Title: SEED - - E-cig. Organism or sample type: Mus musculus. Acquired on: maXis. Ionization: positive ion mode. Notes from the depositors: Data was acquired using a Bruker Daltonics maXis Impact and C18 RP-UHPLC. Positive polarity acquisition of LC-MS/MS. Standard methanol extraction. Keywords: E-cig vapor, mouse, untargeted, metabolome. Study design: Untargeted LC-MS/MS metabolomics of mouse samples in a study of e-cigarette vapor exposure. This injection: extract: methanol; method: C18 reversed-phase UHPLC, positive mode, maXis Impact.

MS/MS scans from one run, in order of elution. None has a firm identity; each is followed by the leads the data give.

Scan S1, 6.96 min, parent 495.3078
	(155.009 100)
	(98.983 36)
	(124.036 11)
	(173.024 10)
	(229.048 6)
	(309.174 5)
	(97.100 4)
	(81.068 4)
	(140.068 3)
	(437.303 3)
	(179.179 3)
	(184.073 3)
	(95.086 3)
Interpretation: Ion C24H48O8P+, likely [M+H]+ of C24H47O8P; structure open. Class: Glycerophospholipids. Confidence 0.97.

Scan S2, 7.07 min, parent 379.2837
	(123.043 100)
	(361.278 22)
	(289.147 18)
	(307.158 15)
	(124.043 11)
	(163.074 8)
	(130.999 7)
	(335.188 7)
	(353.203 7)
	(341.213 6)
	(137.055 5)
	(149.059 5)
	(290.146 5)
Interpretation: Candidate ion formulas, none certain: C23H39O4+ (33% of fragment height). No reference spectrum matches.

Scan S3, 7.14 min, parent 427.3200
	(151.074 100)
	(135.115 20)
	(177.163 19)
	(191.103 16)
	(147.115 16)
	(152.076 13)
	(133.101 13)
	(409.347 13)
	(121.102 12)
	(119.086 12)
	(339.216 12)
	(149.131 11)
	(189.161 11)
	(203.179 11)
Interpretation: Main product ions: 151.074 C9H11O2+, 135.115 C10H15+. Best ion formula, uncertain: C28H43O3+. Confidence 0.69.

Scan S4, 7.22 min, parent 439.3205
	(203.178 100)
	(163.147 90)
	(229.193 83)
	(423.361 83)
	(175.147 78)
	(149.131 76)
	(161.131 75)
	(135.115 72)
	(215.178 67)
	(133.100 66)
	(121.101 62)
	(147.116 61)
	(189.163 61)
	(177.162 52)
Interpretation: Fragments with one fitting formula: 163.147 C12H19+, 161.131 C12H17+, 133.100 C10H13+. Candidate ion formulas, none certain: C29H43O3+ (94% of fragment height). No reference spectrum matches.

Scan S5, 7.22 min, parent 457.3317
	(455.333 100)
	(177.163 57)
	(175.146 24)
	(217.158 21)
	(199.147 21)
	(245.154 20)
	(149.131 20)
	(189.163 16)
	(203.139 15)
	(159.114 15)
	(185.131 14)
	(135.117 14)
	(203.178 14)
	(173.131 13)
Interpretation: Best ion formula, uncertain: C29H45O4+. Confidence 0.61.
Structure candidates for C29H44O4 [M+H]+, most likely first: CC12CCC(C(=O)O)CC1C1=CC(=O)C3C4(C)CCC(O)C(C)(C)C4CCC3(C)C1(C)CC2 (0.26); CC(C)=CCCC1=C2C(CC3(C)C2CC(O)C2C4(C)CCC(O)C(C)C4CCC23C)OC1=O (0.11); 30-Norhederagenin, C=C1CCC2(C(=O)O)CCC3(C)C(=CCC4C5(C)CCC(O)C(C)(CO)C5CCC43C)C2C1 (0.05); COC(=O)C1CCC2(C)CCC3C(=CC(=O)C4C3(C)CCC3C(C)(C)C(O)CCC34C)C2C1 (0.03); something else (0.55)

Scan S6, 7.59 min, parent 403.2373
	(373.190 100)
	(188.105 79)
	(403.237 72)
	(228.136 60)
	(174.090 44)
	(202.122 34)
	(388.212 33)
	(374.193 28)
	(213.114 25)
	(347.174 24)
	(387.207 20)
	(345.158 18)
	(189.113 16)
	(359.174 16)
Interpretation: Precursor loses C4H8 to 347.174. Candidate ion formulas, none certain: C26H31N2O2+ (97% of fragment height); C18H35N4O4S+ (92% of fragment height). If right, neutral C26H30N2O2, [M+H]+. If C26H31N2O2+: fragments: 373.190 C24H25N2O2+, 347.174 C22H23N2O2+, 228.136 C15H18NO+, 202.122 C13H16NO+, 188.105 C12H14NO+, 174.090 C11H12NO+. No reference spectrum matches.

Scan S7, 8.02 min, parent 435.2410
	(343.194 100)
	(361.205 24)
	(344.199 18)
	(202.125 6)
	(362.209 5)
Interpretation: Candidate ion formulas, none certain: C22H35N4O3S+ (100% of fragment height). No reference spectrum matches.

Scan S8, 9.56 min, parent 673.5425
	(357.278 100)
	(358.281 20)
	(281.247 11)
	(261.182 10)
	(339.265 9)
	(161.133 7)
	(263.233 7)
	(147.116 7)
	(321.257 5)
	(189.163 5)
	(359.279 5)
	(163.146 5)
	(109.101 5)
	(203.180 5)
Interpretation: Assigned ions: 357.278 C24H37O2+, 339.265 C24H35O+, 281.247 C18H33O2+, 263.233 C18H31O+, 261.182 C17H25O2+, 147.116 C11H15+. Likely CCCCCCCCC=CCCCCCCCC(=O)OC1CCC2(C)C(C1)CC(O)C1C2CC(O)C2(C)C(C(C)CCC(=O)O)CCC12 or a close isomer (C42H72O6, [M+H]+). Class: Steroids and steroid derivatives. Confidence 0.77.

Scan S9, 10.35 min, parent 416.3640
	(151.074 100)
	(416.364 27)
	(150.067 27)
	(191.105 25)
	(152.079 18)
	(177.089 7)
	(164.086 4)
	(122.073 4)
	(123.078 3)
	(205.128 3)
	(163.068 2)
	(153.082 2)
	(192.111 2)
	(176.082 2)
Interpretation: Candidate ion formulas, none certain: C26H46N3O+ (72% of fragment height); C24H51NO2P+ (74% of fragment height). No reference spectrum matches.

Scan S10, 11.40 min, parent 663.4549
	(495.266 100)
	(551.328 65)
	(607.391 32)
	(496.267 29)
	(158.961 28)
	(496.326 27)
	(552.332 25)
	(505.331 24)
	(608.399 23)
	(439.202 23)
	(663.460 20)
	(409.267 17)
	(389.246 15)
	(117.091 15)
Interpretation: Precursor loses C4H8 to 607.391. Fragment formulas: 607.391 C38H56O4P+, 551.328 C34H48O4P+, 495.266 C30H40O4P+. Likely Tris(2,4-di-tert-butylphenyl)phosphate, CC(C)(C)c1ccc(OP(=O)(Oc2ccc(C(C)(C)C)cc2C(C)(C)C)Oc2ccc(C(C)(C)C)cc2C(C)(C)C)c(C(C)(C)C)c1 (C42H63O4P, [M+H]+). Confidence 0.78.
Structure candidates for C42H63O4P [M+H]+, most likely first: Tris(2,4-di-tert-butylphenyl)phosphate, CC(C)(C)c1ccc(OP(=O)(Oc2ccc(C(C)(C)C)cc2C(C)(C)C)Oc2ccc(C(C)(C)C)cc2C(C)(C)C)c(C(C)(C)C)c1 (0.78); something else (0.22)
